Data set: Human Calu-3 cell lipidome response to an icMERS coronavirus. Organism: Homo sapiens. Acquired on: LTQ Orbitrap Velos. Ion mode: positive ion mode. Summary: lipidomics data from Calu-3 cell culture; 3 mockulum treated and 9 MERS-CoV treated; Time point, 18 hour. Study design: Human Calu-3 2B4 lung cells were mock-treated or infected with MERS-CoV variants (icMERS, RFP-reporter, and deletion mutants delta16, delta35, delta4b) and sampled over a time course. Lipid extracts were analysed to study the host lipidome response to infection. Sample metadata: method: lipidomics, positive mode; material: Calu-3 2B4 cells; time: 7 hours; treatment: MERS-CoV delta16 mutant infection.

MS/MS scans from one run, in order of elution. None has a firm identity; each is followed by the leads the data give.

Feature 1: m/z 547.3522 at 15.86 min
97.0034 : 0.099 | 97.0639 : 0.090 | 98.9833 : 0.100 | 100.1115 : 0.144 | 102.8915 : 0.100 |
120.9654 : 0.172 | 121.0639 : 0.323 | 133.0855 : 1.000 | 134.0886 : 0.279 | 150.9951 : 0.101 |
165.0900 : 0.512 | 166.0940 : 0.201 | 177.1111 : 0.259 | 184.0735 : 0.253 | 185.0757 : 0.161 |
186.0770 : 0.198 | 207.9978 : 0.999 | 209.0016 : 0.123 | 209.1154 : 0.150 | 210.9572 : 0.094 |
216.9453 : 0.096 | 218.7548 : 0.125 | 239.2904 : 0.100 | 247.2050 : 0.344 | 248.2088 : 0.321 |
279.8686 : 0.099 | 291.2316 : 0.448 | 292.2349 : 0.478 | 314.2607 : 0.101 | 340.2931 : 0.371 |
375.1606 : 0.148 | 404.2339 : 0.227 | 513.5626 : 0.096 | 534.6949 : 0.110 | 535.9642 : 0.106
Fragments with one fitting formula: 133.0855 C6H13O3+, 100.1115 C6H14N+.

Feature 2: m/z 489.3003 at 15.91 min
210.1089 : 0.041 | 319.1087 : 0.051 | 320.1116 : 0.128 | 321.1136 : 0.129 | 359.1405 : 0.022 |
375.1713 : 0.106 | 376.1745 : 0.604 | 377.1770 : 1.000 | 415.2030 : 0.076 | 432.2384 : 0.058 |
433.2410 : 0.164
Ion formula probably C29H44O4P+. What was isolated is the M+2 isotope of that ion.

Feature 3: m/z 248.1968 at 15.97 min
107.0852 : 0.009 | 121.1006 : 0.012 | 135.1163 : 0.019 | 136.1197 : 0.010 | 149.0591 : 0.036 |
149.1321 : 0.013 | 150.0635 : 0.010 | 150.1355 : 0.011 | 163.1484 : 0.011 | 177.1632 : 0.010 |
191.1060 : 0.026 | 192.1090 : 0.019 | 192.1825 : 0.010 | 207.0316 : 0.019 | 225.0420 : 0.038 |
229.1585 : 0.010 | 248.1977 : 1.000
Ion formula C14H27NNaO+; adduct and structure open. Another ion of the same compound would help confirm this.

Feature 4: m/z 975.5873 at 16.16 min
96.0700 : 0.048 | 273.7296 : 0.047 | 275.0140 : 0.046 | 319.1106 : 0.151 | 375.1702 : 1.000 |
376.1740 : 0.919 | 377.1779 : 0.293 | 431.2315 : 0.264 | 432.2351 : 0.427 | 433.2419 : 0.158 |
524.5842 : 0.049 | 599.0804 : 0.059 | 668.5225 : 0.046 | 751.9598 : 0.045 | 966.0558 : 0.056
Ion formula probably C58H87O8P2+. What was isolated is the M+2 isotope of that ion.

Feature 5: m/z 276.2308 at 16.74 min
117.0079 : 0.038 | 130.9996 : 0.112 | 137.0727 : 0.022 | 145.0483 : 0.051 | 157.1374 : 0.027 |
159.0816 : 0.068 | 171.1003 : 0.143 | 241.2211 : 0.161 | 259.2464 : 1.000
Ion formula C18H30NO+; adduct and structure open. A better scan would help confirm this. Much of the strong signal is not assigned to this ion.

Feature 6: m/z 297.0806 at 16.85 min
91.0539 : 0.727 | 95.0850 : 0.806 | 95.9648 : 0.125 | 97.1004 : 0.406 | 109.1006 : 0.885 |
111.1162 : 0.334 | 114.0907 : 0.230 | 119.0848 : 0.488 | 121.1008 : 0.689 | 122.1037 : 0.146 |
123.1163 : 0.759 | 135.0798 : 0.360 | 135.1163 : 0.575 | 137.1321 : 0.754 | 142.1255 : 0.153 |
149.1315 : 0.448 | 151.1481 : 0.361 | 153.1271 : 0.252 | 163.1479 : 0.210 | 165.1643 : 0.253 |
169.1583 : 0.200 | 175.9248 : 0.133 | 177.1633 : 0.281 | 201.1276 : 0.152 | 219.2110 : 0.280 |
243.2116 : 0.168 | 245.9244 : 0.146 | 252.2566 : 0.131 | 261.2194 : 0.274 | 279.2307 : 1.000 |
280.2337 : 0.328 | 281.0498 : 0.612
Fragments with one fitting formula: 121.1008 C9H13+, 95.0850 C7H11+, 91.0539 C7H7+.

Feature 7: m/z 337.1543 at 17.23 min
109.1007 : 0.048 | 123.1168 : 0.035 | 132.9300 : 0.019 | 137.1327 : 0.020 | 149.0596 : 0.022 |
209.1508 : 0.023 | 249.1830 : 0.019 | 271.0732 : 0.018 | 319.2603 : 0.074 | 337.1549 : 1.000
Fragments with one fitting formula: 137.1327 C10H17+, 123.1168 C9H15+, 109.1007 C8H13+.

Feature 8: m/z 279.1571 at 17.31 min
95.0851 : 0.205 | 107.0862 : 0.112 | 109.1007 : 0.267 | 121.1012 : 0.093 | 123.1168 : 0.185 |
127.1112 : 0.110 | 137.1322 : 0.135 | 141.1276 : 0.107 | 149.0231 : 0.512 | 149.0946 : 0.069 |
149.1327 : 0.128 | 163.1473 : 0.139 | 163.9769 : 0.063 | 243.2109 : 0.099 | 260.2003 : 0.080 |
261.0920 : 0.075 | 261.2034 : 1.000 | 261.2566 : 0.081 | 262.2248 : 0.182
Likely formula C16H22O4 ([M+H]+, ion C16H23O4+). Class: Benzene and substituted derivatives.
Candidates for C16H22O4 [M+H]+, with the chance of each: 0.15 Dibutyl phthalate, CCCCOC(=O)c1ccccc1C(=O)OCCCC; 0.06 Octyl hydrogen phthalate, CCCCCCCCOC(=O)c1ccccc1C(=O)O; 0.06 Diisobutyl phthalate, CC(C)COC(=O)c1ccccc1C(=O)OCC(C)C; 0.05 MEHP, CCCCC(CC)COC(=O)c1ccccc1C(=O)O; 0.68 other
Peak assignments: 163.1473 C12H19+ (loss of C4H4O4); 149.1327 C11H17+ (loss of C5H6O4); 149.0231 C8H5O3+ (loss of C8H18O); 141.1276 C9H17O+ (loss of C7H6O3); 137.1322 C10H17+ (loss of C6H6O4); 127.1112 C8H15O+ (loss of C8H8O3); 123.1168 C9H15+ (loss of C7H8O4); 121.1012 C9H13+ (loss of C7H10O4); 109.1007 C8H13+ (loss of C8H10O4); 107.0862 C8H11+ (loss of C8H12O4); 95.0851 C7H11+ (loss of C9H12O4)

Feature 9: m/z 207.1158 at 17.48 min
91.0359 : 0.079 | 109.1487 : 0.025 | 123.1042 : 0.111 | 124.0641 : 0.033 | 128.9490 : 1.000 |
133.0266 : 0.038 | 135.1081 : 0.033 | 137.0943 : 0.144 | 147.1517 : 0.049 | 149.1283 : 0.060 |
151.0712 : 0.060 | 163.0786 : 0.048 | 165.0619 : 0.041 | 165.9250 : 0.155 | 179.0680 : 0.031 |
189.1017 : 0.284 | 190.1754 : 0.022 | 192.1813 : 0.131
Ion formula C16H15+; adduct and structure open. A better scan would help confirm this. Much of the strong signal is not assigned to this ion.

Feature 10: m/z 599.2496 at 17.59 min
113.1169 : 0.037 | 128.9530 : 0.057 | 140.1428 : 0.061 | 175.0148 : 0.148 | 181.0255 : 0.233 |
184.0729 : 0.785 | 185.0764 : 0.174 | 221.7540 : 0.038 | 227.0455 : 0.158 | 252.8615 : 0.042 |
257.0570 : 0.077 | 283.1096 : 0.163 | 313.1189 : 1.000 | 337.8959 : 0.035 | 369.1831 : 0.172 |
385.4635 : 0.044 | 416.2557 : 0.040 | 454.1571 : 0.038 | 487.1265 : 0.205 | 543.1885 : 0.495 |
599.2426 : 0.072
Losses from the precursor: C4H8 to 543.1885. Fragments with one fitting formula: 140.1428 C9H18N+.

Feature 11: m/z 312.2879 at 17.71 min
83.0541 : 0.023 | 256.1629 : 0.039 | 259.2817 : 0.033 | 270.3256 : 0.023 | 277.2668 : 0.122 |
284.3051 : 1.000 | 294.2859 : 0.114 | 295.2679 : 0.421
Ion formula probably C19H38NO2+. Much of the strong signal is not assigned to this ion.

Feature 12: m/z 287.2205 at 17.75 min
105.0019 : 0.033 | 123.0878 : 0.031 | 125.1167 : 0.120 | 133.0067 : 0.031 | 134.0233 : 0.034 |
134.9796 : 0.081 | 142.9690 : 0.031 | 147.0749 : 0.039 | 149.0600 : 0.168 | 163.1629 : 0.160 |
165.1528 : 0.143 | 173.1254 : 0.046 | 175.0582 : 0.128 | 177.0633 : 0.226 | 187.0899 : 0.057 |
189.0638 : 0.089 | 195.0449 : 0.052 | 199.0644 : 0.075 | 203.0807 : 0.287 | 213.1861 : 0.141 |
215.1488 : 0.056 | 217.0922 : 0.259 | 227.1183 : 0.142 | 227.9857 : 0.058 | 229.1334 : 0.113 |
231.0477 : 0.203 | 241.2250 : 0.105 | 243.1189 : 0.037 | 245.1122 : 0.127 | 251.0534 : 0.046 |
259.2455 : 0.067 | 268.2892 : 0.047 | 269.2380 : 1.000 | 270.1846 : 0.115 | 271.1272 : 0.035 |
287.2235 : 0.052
Ion formula probably C16H31O4+. A better scan would help confirm this. Much of the strong signal is not assigned to this ion.

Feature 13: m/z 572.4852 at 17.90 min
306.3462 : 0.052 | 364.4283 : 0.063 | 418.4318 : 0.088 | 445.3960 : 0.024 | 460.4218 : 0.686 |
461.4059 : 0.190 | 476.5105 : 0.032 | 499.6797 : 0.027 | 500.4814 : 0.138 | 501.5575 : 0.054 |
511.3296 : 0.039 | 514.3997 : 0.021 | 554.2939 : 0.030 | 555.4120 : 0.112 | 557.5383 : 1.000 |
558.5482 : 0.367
Ion formula probably C33H66NO6+. A better scan would help confirm this. Much of the strong signal is not assigned to this ion.

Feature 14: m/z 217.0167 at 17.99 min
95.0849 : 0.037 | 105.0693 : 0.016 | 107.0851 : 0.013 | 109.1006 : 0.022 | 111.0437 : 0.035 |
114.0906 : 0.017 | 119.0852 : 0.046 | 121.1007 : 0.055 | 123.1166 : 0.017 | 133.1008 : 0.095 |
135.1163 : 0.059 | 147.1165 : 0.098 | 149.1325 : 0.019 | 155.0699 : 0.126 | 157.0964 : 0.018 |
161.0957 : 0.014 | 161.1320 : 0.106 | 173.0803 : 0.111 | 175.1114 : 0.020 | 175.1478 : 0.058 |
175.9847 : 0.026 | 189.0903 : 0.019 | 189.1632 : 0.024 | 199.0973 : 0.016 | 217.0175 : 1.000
Fragments with one fitting formula: 111.0437 C6H7O2+.

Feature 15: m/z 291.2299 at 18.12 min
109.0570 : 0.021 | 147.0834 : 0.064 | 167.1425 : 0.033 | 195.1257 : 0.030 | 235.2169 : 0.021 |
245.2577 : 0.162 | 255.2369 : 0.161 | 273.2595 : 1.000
Ion formula C19H31O2+; adduct and structure open. A better scan would help confirm this. Much of the strong signal is not assigned to this ion.

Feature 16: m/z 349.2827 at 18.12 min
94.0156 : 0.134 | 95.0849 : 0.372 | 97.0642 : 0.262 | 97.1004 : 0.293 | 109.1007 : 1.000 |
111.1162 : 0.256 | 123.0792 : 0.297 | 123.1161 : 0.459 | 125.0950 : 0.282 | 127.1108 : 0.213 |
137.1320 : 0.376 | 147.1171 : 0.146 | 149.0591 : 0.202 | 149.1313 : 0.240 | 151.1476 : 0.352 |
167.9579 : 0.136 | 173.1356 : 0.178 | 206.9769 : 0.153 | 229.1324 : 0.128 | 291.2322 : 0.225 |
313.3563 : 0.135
Ion formula C21H37N2O2+; adduct and structure open. A better scan would help confirm this.
Candidates for C21H36N2O2 [M+H]+, with the chance of each: 0.14 CCCCCCCC(CCC1(N=C=O)CC(C)CC(C)(C)C1)N=C=O; 0.86 other
Peak assignments: 291.2322 C19H31O2+ (loss of C2H6N2); 151.1476 C11H19+ (loss of C10H18N2O2); 149.1313 C11H17+; 149.0591 C9H9O2+; 147.1171 C11H15+; 137.1320 C10H17+; 127.1108 C8H15O+; 125.0950 C8H13O+; 123.1161 C9H15+; 123.0792 C8H11O+; 111.1162 C8H15+; 109.1007 C8H13+; 97.1004 C7H13+; 97.0642 C6H9O+; 95.0849 C7H11+; 94.0156 C4H2N2O+•
